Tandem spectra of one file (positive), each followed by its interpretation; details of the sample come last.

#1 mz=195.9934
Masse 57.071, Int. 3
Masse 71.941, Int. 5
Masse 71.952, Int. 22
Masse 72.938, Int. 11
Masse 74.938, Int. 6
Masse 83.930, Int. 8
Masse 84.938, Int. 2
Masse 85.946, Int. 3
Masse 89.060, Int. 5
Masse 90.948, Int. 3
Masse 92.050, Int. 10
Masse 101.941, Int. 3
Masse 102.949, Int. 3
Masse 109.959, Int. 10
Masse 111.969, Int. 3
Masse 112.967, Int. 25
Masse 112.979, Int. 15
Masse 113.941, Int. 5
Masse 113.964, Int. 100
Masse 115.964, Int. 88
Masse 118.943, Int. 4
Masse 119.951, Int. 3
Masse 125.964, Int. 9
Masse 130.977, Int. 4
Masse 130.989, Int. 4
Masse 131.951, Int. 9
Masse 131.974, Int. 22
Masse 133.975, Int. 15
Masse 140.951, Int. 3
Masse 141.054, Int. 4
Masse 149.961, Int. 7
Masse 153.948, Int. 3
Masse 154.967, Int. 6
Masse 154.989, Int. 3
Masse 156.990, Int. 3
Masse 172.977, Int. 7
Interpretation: Reads as inorganic or metal-containing ion. Observed at 34.5 min.

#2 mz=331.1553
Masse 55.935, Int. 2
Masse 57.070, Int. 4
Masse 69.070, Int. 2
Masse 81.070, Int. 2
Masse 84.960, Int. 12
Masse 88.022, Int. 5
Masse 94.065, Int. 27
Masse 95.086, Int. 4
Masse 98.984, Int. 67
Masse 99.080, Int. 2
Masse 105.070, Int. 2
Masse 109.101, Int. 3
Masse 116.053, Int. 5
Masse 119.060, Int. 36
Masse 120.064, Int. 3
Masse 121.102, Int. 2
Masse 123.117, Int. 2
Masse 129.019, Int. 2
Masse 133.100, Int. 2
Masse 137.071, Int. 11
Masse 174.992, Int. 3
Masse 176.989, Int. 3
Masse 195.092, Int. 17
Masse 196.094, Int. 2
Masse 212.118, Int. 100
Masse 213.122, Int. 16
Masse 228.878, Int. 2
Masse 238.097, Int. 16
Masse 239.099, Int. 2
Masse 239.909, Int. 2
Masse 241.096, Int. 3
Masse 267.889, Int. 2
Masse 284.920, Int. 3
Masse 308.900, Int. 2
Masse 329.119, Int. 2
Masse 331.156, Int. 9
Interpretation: Best ion formula, uncertain: C20H19N4O+. Class: Benzene and substituted derivatives. Observed at 34.6 min.
Peaks: 57.070 = C4H9+ | 94.065 = C6H8N+ | 119.060 = C7H7N2+ | 137.071 = C7H9N2O+ loss of C13H10N2 | 195.092 = C13H11N2+ loss of C7H8N2O | 212.118 = C13H14N3+ loss of C7H5NO | 238.097 = C14H12N3O+ loss of C6H7N | 331.156 = C20H19N4O+ (precursor)
Structure candidates for C20H18N4O [M+H]+, most likely first: 1-(N,N'-diphenylcarbamimidoyl)-3-phenylurea, O=C(NC(=Nc1ccccc1)Nc1ccccc1)Nc1ccccc1 (34%) | none of these (66%)

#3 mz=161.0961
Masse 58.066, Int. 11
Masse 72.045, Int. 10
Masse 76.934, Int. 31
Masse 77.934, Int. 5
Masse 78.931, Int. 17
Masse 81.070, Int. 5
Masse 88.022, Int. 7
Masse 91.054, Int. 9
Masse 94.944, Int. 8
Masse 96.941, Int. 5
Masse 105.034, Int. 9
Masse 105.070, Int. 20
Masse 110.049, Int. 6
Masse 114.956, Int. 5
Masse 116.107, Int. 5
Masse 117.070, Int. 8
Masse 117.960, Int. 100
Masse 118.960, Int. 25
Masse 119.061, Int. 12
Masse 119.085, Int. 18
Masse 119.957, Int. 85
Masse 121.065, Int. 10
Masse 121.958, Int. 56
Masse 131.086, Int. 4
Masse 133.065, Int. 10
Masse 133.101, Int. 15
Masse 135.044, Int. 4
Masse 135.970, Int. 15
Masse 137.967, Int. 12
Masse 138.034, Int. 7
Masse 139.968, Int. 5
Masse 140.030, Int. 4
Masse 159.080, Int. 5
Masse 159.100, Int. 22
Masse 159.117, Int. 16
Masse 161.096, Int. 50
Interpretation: Best ion formula, uncertain: C11H13O+. This spectrum alone may not be enough to confirm it. Some main peaks are unassigned, so the spectrum may be mixed. Observed at 34.2 min.

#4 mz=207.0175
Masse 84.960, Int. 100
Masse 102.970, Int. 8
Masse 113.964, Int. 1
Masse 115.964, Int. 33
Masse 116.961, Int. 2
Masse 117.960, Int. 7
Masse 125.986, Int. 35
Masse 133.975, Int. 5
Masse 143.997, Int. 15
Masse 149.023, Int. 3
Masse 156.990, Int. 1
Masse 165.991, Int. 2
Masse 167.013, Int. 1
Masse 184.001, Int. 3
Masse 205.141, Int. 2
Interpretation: Reads as inorganic or metal-containing ion. Observed at 34.3 min.

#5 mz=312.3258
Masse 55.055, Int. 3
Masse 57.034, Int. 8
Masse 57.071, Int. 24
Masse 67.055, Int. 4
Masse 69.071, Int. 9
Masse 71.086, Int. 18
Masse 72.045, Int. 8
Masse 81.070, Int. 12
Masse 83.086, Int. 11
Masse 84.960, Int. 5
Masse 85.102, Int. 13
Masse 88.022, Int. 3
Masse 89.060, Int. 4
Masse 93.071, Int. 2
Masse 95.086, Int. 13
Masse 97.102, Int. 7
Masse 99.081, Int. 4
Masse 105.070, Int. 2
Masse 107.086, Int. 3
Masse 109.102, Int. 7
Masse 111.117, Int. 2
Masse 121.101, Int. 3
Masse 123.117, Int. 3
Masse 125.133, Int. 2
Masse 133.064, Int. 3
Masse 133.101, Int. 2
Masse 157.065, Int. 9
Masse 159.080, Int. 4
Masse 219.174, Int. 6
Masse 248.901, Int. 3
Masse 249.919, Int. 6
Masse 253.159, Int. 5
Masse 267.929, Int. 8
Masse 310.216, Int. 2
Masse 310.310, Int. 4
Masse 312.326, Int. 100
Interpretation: Likely formula C20H41NO ([M+H]+, ion C20H42NO+). Observed at 34.4 min.
Peaks: 55.055 = C4H7+ | 57.034 = C3H5O+ | 57.071 = C4H9+ | 67.055 = C5H7+ | 69.071 = C5H9+ | 71.086 = C5H11+ | 72.045 = C3H6NO+ | 81.070 = C6H9+ | 83.086 = C6H11+ | 85.102 = C6H13+ | 93.071 = C7H9+ | 95.086 = C7H11+ | 97.102 = C7H13+ | 99.081 = C6H11O+ | 107.086 = C8H11+ | 109.102 = C8H13+ | 111.117 = C8H15+ | 121.101 = C9H13+ loss of C11H29NO | 123.117 = C9H15+ loss of C11H27NO | 125.133 = C9H17+ loss of C11H25NO | 312.326 = C20H42NO+ (precursor)

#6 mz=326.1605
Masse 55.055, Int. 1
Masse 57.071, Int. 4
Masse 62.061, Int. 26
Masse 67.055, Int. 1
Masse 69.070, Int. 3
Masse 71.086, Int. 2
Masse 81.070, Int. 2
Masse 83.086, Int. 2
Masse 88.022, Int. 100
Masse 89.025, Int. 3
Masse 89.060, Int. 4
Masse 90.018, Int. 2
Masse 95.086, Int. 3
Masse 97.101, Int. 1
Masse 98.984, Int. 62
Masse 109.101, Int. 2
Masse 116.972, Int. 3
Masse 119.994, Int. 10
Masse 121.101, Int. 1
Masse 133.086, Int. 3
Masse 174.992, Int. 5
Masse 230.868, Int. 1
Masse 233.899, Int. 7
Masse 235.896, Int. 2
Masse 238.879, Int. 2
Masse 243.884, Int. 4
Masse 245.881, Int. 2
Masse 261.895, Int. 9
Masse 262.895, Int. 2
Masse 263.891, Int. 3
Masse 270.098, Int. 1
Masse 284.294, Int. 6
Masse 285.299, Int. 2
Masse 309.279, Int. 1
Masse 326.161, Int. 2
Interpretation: [M+H]+ of C17H27NOS2; a weak lead is CN(C)C(=S)Sc1cc(C(C)(C)C)c(O)c(C(C)(C)C)c1 or something close to it. Observed at 34.6 min.
Peaks: 57.071 = C4H9+ | 62.061 = C2H8NO+ | 88.022 = C3H6NS+ | 119.994 = C3H6NS2+ | 326.161 = C17H28NOS2+ (precursor)
Structure candidates for C17H27NOS2 [M+H]+, most likely first: CN(C)C(=S)Sc1cc(C(C)(C)C)c(O)c(C(C)(C)C)c1 (36%) | none of these (64%)

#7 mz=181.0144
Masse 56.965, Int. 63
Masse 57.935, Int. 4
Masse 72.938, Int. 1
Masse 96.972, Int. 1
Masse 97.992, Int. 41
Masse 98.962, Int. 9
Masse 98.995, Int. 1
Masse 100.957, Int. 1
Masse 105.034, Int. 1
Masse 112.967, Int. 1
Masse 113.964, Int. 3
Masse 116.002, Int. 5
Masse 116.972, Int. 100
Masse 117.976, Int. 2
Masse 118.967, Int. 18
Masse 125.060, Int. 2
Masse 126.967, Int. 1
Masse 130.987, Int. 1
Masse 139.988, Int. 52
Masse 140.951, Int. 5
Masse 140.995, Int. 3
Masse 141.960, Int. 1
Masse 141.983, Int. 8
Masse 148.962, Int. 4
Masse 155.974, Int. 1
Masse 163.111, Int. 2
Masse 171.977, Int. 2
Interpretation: Reads as inorganic or metal-containing ion. Observed at 34.3 min.

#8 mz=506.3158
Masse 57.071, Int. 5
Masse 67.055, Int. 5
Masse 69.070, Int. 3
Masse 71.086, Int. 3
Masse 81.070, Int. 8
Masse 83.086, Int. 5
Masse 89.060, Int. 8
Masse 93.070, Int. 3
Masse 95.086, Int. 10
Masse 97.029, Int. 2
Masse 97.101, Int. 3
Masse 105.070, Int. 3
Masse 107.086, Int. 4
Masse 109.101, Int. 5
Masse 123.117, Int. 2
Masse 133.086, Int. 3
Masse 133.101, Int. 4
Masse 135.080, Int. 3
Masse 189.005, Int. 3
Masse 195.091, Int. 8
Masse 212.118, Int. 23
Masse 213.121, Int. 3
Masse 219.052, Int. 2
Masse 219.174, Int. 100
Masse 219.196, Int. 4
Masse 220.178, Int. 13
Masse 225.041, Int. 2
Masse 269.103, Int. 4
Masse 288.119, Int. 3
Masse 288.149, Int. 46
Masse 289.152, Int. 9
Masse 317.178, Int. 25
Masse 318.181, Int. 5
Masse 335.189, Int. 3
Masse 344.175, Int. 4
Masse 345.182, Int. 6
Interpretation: Fragments with one fitting formula: 109.101 C8H13+, 95.086 C7H11+, 89.060 C4H9O2+, 83.086 C6H11+, 81.070 C6H9+. Observed at 34.4 min.

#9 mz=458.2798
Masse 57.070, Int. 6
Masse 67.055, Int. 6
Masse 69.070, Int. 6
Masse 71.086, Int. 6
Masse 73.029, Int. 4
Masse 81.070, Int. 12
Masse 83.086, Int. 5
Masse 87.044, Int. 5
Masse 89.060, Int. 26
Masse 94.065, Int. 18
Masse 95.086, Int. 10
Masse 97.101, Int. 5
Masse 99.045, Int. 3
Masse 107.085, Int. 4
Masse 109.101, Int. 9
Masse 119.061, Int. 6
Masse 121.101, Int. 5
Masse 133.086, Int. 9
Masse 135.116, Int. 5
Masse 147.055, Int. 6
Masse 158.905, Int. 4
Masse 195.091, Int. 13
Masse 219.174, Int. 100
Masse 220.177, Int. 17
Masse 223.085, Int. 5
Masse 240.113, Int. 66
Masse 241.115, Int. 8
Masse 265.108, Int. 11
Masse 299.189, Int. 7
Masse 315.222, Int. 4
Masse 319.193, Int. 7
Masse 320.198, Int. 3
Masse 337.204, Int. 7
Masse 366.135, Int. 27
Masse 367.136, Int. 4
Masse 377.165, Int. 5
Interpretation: Fragments with one fitting formula: 147.055 C8H7N2O+, 133.086 C6H13O3+, 119.061 C7H7N2+, 109.101 C8H13+, 97.101 C7H13+, 95.086 C7H11+, 94.065 C6H8N+, 89.060 C4H9O2+, 87.044 C4H7O2+, 83.086 C6H11+, 81.070 C6H9+, 71.086 C5H11+, 67.055 C5H7+, 57.070 C4H9+. Observed at 34.5 min.

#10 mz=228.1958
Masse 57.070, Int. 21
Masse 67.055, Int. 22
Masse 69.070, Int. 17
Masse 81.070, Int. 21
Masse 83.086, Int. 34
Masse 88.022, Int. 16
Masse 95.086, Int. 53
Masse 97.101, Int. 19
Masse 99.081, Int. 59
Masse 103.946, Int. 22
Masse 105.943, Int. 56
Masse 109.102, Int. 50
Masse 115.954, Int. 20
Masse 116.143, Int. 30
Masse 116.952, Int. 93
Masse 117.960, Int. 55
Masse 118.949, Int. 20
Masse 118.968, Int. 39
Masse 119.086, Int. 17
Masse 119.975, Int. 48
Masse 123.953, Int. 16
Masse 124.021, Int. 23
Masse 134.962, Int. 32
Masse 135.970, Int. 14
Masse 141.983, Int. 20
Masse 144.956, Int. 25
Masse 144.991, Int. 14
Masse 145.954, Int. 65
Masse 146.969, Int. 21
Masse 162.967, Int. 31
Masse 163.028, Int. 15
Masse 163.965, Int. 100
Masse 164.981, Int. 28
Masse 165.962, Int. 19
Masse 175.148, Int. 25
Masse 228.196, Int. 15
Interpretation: Best ion formula, uncertain: C13H26NO2+. Observed at 34.5 min.

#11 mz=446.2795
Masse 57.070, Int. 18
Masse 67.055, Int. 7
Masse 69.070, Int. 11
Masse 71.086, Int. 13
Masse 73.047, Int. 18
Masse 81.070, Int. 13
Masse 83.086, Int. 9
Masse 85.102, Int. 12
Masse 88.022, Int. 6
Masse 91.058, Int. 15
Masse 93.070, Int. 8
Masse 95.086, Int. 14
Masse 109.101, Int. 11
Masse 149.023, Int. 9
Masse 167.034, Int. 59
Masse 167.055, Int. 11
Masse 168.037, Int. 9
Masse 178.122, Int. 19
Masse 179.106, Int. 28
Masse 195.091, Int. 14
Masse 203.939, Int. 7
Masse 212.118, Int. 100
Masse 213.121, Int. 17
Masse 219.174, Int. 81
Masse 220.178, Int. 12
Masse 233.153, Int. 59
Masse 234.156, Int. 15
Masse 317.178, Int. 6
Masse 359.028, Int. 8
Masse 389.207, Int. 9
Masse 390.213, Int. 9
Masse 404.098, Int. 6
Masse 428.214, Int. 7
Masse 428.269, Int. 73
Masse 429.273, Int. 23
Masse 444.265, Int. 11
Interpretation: Neutral losses: H2O to 428.269. Fragments with one fitting formula: 167.034 C8H7O4+, 109.101 C8H13+, 95.086 C7H11+, 93.070 C7H9+, 85.102 C6H13+, 83.086 C6H11+, 81.070 C6H9+, 71.086 C5H11+, 69.070 C5H9+. Observed at 34.3 min.

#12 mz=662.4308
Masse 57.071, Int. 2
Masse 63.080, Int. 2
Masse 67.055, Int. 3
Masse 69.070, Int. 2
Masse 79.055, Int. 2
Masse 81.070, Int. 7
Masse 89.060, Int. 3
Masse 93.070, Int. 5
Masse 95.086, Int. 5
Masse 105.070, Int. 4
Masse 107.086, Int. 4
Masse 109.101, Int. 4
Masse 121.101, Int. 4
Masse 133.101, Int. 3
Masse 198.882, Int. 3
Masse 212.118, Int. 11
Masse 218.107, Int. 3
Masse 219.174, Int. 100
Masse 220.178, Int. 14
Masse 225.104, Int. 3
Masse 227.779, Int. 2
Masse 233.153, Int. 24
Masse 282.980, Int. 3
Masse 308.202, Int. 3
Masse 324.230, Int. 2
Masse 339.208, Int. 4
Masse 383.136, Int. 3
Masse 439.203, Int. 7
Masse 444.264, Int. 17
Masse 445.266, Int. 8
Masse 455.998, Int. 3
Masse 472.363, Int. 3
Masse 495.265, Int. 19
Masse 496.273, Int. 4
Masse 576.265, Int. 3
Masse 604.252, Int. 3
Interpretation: Fragments with one fitting formula: 93.070 C7H9+, 81.070 C6H9+. Observed at 34.2 min.

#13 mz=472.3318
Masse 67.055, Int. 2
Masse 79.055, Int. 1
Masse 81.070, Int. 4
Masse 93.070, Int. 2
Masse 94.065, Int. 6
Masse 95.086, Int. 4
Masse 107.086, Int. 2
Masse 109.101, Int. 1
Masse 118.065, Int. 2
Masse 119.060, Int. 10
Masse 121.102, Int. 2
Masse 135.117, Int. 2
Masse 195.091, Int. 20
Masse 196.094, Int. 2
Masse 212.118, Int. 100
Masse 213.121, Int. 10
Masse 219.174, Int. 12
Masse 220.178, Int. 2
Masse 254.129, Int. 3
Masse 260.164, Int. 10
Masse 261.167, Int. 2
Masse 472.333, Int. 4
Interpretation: Best ion formula, uncertain: C31H42N3O+. Observed at 34.3 min.
Peaks: 94.065 = C6H8N+ | 119.060 = C7H7N2+ | 195.091 = C13H11N2+ | 212.118 = C13H14N3+ | 219.174 = C15H23O+ | 472.333 = C31H42N3O+ (precursor)

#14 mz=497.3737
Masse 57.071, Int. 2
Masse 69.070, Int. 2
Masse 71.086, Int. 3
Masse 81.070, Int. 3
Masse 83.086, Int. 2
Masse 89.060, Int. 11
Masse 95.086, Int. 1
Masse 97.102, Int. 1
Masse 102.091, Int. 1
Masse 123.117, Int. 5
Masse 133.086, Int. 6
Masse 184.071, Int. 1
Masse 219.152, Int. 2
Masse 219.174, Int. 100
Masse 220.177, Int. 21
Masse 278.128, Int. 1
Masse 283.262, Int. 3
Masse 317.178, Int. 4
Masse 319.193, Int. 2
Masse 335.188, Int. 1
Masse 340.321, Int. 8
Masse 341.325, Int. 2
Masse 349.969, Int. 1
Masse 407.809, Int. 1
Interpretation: Likely formula C31H48N2O3 ([M+H]+, ion C31H49N2O3+). Observed at 34.6 min.
Peaks: 123.117 = C9H15+ | 219.174 = C15H23O+ | 340.321 = C21H42NO2+ loss of C10H7NO

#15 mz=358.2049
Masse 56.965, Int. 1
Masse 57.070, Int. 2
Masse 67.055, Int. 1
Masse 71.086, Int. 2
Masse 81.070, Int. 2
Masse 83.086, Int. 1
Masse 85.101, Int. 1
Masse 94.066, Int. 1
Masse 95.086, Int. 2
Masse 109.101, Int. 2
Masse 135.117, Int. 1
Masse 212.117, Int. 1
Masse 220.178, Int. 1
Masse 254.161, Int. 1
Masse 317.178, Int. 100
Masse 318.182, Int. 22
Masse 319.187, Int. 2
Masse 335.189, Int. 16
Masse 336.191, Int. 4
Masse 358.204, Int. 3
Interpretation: Formula candidates: C18H32NO4S+, score 0.17. Observed at 34.3 min.

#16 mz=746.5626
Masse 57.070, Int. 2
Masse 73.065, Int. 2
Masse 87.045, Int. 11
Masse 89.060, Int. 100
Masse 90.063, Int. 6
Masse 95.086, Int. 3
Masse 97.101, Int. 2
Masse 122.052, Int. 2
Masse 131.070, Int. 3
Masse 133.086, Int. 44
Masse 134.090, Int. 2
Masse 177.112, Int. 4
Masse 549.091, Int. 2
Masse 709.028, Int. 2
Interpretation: [M+NH4]+ of C37H76O13; a weak lead is CCCCCCCCCCCCCOCCOCCOCCOCCOCCOCCOCCOCCOCCOCCOCCOCCO or something close to it. Class: Organooxygen compounds. Observed at 34.4 min.
Peaks: 87.045 = C4H7O2+ | 89.060 = C4H9O2+ | 133.086 = C6H13O3+
Structure candidates for C37H76O13 [M+NH4]+, most likely first: CCCCCCCCCCCCCOCCOCCOCCOCCOCCOCCOCCOCCOCCOCCOCCOCCO (38%) | CC(C)CCCCCCCCCCOCCOCCOCCOCCOCCOCCOCCOCCOCCOCCOCCOCCO (4%) | none of these (58%)

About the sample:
Organism or sample type: Nelumbo nucifera
MS platform: Q Exactive
Study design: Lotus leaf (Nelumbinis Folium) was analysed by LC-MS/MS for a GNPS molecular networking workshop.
Run details: material: leaf; method: Q Exactive
Data set: Workshop molecular network
